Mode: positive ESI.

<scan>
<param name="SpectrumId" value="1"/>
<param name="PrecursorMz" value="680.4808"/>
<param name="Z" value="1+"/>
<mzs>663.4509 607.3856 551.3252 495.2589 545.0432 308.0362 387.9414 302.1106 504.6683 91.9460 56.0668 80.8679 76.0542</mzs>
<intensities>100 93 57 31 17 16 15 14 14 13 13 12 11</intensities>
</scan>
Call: Best ion formula, uncertain: C42H67NO4P+. The call may need more than this one scan.

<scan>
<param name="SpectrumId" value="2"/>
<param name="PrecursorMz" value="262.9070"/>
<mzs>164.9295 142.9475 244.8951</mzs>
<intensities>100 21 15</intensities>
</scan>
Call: Reads as inorganic or metal-containing ion. Estimated probability 0.80.

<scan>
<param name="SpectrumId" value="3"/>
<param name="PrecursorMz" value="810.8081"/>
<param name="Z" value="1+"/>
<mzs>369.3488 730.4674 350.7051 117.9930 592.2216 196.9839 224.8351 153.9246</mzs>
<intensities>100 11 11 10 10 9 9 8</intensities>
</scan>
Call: Best ion formula, uncertain: C55H104NO2+. Estimated probability 0.61.
Structure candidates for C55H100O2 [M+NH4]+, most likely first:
  CCCCCCCCCCCCCCCCCCCCCCCCCCCC(=O)OC1CCC2(C)C(=CCC3C2CCC2(C)C(C(C)CCCC(C)C)CCC32)C1 (0.43)
  none of these (0.57)
Assigned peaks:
  369.3488 = C27H45+

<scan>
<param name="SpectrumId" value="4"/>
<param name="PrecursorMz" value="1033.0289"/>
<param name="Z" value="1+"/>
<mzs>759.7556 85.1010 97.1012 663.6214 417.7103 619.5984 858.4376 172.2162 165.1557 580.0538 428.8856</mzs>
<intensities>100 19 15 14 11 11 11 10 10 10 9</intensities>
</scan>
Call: No formula scored well. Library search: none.

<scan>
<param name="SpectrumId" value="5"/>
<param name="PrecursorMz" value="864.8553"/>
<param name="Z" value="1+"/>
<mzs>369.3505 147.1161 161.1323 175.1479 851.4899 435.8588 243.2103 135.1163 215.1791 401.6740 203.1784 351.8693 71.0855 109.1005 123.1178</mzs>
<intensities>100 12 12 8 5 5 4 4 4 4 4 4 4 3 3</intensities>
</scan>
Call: Best ion formula, uncertain: C59H110NO2+. Estimated probability 0.64.
Assigned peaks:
  135.1163 = C10H15+
  147.1161 = C11H15+
  161.1323 = C12H17+
  175.1479 = C13H19+
  215.1791 = C16H23+
  243.2103 = C18H27+
  369.3505 = C27H45+

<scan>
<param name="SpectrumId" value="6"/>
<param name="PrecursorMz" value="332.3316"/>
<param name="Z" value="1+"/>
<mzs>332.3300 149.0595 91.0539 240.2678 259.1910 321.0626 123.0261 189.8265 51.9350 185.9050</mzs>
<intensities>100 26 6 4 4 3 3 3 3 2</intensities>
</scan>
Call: The ion is C23H42N+.

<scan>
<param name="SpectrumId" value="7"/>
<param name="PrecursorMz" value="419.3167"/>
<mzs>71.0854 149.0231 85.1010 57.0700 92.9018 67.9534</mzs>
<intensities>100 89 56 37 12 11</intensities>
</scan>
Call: Candidate ion formulas, none certain: C26H43O4+ 0.43. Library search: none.

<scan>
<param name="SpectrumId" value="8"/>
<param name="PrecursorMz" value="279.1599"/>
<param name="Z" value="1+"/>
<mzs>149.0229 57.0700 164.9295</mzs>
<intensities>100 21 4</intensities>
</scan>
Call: Tentatively Dibutyl phthalate, CCCCOC(=O)c1ccccc1C(=O)OCCCC or a related isomer (C16H22O4, [M+H]+). Class: Benzene and substituted derivatives. Estimated probability 0.55.
Structure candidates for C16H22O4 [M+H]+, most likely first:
  Dibutyl phthalate, CCCCOC(=O)c1ccccc1C(=O)OCCCC (0.55)
  Diisobutyl phthalate, CC(C)COC(=O)c1ccccc1C(=O)OCC(C)C (0.11)
  none of these (0.34)
Assigned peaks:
  57.0700 = C4H9+
  149.0229 = C8H5O3+ (C8H18O lost)

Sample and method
Species: Homo sapiens
Instrument: Thermo Q Exactive Orbitrap
Material: prostate cancer cells
Extract: butanol-methanol 1:1
Strain: CWR22res
Genotype: THEM6 overexpression
Sample metadata: condition: CWR22res_T6_OE; chromatography: Reversed phase; Acquity CSH C18 (100 x 2.1mm, 1.7um)
Study: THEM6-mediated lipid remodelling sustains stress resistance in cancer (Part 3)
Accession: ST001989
